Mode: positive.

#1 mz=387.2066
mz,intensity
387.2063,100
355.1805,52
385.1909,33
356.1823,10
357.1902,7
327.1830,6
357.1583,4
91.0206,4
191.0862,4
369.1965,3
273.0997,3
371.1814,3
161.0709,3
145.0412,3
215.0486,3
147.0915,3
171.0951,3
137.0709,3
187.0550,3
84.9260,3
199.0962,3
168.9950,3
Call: Precursor loses CH4O to 355.1805. Low-mass fragments fit 147.0915 C9H11N2+, 137.0709 C7H9N2O+. Candidate ion formulas, none certain: C25H27N2O2+ 0.41; C17H31N4O4S+ 0.19. Retention time: 255 s.

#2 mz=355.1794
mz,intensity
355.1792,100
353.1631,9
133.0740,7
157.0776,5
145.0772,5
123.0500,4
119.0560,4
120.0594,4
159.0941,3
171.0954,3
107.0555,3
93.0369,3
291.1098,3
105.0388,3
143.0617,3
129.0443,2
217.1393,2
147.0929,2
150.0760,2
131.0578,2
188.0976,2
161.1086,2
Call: Low-mass fragments fit 150.0760 C5H12NO4+, 129.0443 C8H5N2+. Retention time: 255 s.

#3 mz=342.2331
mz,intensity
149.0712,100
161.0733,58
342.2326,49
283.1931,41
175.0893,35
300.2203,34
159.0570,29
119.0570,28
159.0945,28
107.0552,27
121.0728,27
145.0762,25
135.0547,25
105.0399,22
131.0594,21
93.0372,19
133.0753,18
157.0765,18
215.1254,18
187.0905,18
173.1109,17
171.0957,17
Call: Not annotated. Retention time: 258 s.

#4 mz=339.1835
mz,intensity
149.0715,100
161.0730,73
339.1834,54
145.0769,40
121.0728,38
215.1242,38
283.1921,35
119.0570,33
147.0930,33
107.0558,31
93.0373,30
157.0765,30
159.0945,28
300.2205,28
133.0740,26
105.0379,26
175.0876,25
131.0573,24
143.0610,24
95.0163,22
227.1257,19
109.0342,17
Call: Low-mass fragments fit 157.0765 C10H9N2+. Retention time: 258 s.

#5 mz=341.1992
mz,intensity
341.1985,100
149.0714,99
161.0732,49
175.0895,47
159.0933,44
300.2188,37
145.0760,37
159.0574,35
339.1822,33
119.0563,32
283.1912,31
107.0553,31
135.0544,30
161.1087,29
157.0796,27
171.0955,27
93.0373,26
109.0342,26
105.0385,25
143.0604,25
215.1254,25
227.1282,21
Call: Low-mass fragments fit 145.0760 C9H9N2+, 143.0604 C9H7N2+. Retention time: 261 s.

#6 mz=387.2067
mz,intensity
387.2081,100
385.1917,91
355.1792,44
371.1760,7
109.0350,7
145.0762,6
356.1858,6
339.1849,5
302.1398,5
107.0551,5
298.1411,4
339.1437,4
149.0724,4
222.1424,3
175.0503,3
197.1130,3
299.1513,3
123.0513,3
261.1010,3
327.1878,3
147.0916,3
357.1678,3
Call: Precursor loses CH4O to 355.1792. Low-mass fragments fit 145.0762 C9H9N2+. Retention time: 262 s.

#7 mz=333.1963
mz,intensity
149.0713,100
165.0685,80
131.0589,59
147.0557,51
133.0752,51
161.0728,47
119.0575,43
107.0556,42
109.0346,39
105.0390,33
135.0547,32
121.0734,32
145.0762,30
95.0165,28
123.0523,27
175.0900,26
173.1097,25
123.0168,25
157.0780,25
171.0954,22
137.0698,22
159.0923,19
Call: Low-mass fragments fit 145.0762 C9H9N2+. Retention time: 263 s.

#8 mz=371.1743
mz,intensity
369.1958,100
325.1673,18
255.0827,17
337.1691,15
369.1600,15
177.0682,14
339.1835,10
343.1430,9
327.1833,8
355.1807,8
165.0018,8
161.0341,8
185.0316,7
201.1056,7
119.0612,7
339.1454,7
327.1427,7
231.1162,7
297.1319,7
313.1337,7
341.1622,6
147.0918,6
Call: Precursor loses CH2O2 to 325.1673. Low-mass fragments fit 161.0341 C8H5N2O2+, 147.0918 C9H11N2+. Retention time: 265 s.

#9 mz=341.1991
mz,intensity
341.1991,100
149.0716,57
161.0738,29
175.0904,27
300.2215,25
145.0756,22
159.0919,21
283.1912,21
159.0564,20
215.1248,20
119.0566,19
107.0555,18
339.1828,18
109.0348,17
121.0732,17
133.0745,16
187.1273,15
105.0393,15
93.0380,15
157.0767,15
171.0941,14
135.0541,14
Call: Low-mass fragments fit 159.0919 C10H11N2+, 145.0756 C9H9N2+. Possible markers: 159.0919 (tryptophan immonium). Retention time: 266 s.

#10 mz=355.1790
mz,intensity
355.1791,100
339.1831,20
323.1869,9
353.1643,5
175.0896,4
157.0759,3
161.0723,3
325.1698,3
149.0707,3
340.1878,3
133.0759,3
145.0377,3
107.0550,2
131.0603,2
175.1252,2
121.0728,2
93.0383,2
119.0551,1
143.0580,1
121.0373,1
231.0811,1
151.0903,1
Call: Low-mass fragments fit 157.0759 C10H9N2+, 133.0759 C8H9N2+, 131.0603 C8H7N2+. Retention time: 266 s.

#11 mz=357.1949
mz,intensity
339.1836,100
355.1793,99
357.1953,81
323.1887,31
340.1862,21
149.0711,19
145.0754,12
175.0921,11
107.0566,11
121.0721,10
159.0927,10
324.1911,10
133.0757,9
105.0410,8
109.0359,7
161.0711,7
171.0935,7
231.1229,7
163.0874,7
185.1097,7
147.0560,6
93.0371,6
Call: Precursor loses H2O to 339.1836. Low-mass fragments fit 133.0757 C8H9N2+. Retention time: 268 s.

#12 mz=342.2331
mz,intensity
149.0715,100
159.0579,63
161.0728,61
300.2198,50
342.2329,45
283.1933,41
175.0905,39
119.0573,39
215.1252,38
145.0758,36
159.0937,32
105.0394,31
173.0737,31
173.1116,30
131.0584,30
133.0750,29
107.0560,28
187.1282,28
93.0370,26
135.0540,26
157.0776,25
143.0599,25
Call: Unassigned. Retention time: 268 s.

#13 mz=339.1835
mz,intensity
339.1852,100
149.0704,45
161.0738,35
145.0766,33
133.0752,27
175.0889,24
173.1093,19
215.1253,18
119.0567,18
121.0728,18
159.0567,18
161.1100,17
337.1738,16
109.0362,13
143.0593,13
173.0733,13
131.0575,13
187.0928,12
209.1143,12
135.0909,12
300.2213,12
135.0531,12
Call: Not annotated. Retention time: 269 s.

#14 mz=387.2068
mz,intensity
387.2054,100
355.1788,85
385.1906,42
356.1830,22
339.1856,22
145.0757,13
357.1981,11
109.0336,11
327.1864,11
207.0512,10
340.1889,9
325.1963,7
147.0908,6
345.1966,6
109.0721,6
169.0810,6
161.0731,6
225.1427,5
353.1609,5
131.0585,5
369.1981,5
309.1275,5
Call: Precursor loses CH4O to 355.1788. Candidate ion formulas, none certain: C17H31N4O4S+ 0.68. Top candidate: [M+H]+ of C17H30N4O4S. If C17H31N4O4S+: main product ions: 355.1788 C16H27N4O3S+, 339.1856 C16H27N4O2S+, 309.1275 C15H21N2O3S+, 225.1427 C12H21N2S+, 207.0512 C8H7N4O3+, 147.0908 C9H11N2+, 145.0757 C9H9N2+. Retention time: 269 s.

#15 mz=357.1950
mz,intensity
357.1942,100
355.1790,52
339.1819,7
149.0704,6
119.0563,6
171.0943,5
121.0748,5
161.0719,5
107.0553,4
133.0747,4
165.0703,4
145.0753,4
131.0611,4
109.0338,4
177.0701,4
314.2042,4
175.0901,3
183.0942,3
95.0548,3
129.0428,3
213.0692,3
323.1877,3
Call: Low-mass fragments fit 165.0703 C13H9+. Candidate ion formulas, none certain: C17H30N2O4P+ 0.24. Retention time: 270 s.

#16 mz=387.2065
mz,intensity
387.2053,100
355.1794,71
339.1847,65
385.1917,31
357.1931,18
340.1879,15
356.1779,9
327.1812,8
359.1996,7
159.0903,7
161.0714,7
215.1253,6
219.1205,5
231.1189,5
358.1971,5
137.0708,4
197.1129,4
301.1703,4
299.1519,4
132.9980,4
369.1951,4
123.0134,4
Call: Precursor loses CH4O to 355.1794. Candidate ion formulas, none certain: C25H27N2O2+ 0.61. Top candidate: [M+H]+ of C25H26N2O2. If C25H27N2O2+: main product ions: 369.1951 C25H25N2O+, 355.1794 C24H23N2O+, 339.1847 C24H23N2+, 301.1703 C21H21N2+, 137.0708 C7H9N2O+. Retention time: 271 s.

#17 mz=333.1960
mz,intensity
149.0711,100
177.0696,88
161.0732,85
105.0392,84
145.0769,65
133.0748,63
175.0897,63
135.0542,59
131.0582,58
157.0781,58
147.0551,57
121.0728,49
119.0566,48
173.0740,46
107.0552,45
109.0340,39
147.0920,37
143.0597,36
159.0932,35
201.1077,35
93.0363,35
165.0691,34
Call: Low-mass fragments fit 147.0920 C9H11N2+. Retention time: 275 s.

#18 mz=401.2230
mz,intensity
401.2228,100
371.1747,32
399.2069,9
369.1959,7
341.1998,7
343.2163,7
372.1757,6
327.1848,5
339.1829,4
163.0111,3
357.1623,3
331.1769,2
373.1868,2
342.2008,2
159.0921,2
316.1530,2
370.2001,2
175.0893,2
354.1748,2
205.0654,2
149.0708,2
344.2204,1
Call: Precursor loses CH4O to 369.1959. Low-mass fragments fit 159.0921 C10H11N2+. Candidate ion formulas, none certain: C26H29N2O2+ 0.44. Retention time: 275 s.

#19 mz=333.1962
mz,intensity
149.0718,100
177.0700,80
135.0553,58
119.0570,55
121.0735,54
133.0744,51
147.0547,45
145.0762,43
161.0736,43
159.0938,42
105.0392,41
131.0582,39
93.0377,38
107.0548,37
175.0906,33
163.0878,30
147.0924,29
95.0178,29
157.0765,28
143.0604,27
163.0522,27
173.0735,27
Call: Low-mass fragments fit 157.0765 C10H9N2+, 145.0762 C9H9N2+, 143.0604 C9H7N2+. Retention time: 276 s.

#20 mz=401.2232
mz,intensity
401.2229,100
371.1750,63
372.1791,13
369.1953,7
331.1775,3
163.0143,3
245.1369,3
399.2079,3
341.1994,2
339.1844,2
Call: Precursor loses CH4O to 369.1953. Candidate ion formulas, none certain: C26H29N2O2+ 0.61. Top candidate: [M+H]+ of C26H28N2O2. If C26H29N2O2+: assigned ions: 371.1750 C24H23N2O2+, 369.1953 C25H25N2O+. Retention time: 280 s.

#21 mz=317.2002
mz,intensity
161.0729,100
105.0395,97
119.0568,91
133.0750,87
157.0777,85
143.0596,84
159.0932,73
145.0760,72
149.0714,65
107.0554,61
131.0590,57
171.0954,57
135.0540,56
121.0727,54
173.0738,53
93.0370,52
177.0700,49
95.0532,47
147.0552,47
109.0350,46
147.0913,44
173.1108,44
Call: Low-mass fragments fit 147.0913 C9H11N2+, 145.0760 C9H9N2+. Retention time: 280 s.

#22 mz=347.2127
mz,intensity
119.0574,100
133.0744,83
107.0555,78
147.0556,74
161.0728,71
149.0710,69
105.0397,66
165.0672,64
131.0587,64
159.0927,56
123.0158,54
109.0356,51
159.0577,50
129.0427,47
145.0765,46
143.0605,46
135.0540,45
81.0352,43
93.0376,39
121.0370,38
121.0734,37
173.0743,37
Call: Low-mass fragments fit 145.0765 C9H9N2+, 143.0605 C9H7N2+. Retention time: 281 s.

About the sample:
Instrument: maXis
Study design: Extracts of soft corals of the genus Lobophytum collected at Sabang Island were profiled by LC-MS/MS for diterpenes (cembranoids) and analysed by molecular networking.
Sample: run type: standard
Data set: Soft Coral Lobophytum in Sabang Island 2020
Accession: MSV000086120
